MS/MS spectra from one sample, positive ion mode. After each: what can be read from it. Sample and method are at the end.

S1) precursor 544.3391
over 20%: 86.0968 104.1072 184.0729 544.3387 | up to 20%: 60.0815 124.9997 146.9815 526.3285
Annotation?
A weak lead: LPC 20:4, C28H50NO7P, [M+H]+. (p = 0.62). Elutes at 3.1 min.
Peak assignments: m/z 60.0815 C3H10N+; m/z 86.0968 C5H12N+; m/z 104.1072 C5H14NO+; m/z 124.9997 C2H6O4P+; m/z 184.0729 C5H15NO4P+; m/z 544.3387 C28H51NO7P+ (precursor)

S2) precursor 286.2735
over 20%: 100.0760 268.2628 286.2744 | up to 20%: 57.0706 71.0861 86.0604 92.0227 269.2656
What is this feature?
C17H36NO2+; most likely C17H35NO2 as [M+H]+. No structure assigned. Elutes at 3.1 min.

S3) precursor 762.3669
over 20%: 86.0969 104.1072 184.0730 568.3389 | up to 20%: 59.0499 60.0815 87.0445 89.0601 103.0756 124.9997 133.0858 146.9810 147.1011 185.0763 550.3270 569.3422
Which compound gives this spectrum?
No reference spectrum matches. No formula scored well. By mass alone: 104.1072 C5H14NO+, 89.0601 C4H9O2+, 86.0969 C5H12N+. Elutes at 3.0 min.

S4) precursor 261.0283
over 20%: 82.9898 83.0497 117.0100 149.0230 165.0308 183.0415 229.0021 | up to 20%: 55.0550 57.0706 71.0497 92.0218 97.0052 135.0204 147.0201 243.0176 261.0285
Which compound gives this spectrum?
Reads as calcium adduct ion (CaC8H13O7+). (p = 0.67). Elutes at 3.0 min.

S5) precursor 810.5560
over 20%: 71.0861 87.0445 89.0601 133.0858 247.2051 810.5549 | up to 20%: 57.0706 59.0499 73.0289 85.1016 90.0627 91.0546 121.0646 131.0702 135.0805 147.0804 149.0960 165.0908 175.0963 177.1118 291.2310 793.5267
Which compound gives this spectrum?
[M+NH4]+ of C41H76O14; a weak lead is CCCCCCCCCc1ccc(OCCOCCOCCOCCOCCOCCOCCOCCOCCOCCOCCOCCOCCO)cc1 or something close to it. (p = 0.52). Elutes at 3.1 min.
Peak assignments: m/z 57.0706 C4H9+; m/z 59.0499 C3H7O+; m/z 71.0861 C5H11+; m/z 85.1016 C6H13+; m/z 87.0445 C4H7O2+; m/z 89.0601 C4H9O2+; m/z 121.0646 C8H9O+; m/z 131.0702 C6H11O3+; m/z 133.0858 C6H13O3+; m/z 135.0805 C9H11O+; m/z 147.0804 C10H11O+; m/z 149.0960 C10H13O+; m/z 165.0908 C10H13O2+; m/z 175.0963 C8H15O4+; m/z 177.1118 C8H17O4+; m/z 810.5549 C41H80NO14+ (precursor)
Structure candidates for C41H76O14 [M+NH4]+, most likely first: 0.23 CCCCCCCCCc1ccc(OCCOCCOCCOCCOCCOCCOCCOCCOCCOCCOCCOCCOCCO)cc1; 0.05 CCCCCCC(C)(C)c1ccc(OCCOCCOCCOCCOCCOCCOCCOCCOCCOCCOCCOCCOCCO)cc1; 0.05 CCC(C)CCC(CC)c1ccc(OCCOCCOCCOCCOCCOCCOCCOCCOCCOCCOCCOCCOCCO)cc1; 0.03 CCCCCC(C)(CC)c1ccc(OCCOCCOCCOCCOCCOCCOCCOCCOCCOCCOCCOCCOCCO)cc1; 0.64 not listed

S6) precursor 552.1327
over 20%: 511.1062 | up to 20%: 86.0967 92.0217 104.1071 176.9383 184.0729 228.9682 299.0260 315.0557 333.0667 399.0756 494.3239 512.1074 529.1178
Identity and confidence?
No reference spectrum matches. No formula scored well. By mass alone: 104.1071 C5H14NO+, 86.0967 C5H12N+. Elutes at 3.1 min.

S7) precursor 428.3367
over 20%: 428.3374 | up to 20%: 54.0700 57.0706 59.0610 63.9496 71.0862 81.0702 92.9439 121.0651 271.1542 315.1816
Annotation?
Composition C24H46NO5+; not identified further. A better scan would help confirm this. (p = 0.94). Elutes at 3.1 min.
Peak assignments: m/z 57.0706 C4H9+; m/z 71.0862 C5H11+; m/z 81.0702 C6H9+; m/z 121.0651 C8H9O+; m/z 271.1542 C14H23O5+; m/z 428.3374 C24H46NO5+ (precursor)

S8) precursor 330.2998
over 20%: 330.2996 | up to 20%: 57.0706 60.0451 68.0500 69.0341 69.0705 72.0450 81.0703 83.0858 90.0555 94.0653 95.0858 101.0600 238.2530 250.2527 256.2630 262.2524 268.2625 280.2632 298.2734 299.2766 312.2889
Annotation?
C19H40NO3+; most likely C19H39NO3 as [M+H]+. No structure assigned. (p = 0.97). Elutes at 3.1 min.
Peak assignments: m/z 57.0706 C4H9+; m/z 60.0451 C2H6NO+; m/z 68.0500 C4H6N+; m/z 69.0341 C4H5O+; m/z 69.0705 C5H9+; m/z 72.0450 C3H6NO+; m/z 81.0703 C6H9+; m/z 83.0858 C6H11+; m/z 90.0555 C3H8NO2+; m/z 94.0653 C6H8N+; m/z 95.0858 C7H11+; m/z 101.0600 C5H9O2+; m/z 238.2530 C16H32N+ (loss of C3H8O3); m/z 250.2527 C17H32N+ (loss of C2H8O3); m/z 256.2630 C16H34NO+ (loss of C3H6O2); m/z 280.2632 C18H34NO+ (loss of CH6O2); m/z 330.2996 C19H40NO3+ (precursor)

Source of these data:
Sample origin: Homo sapiens
Instrument: Q-Exactive MS
Study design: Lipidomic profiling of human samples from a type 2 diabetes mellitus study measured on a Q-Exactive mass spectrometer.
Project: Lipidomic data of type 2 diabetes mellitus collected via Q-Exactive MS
Keywords: metabolomics
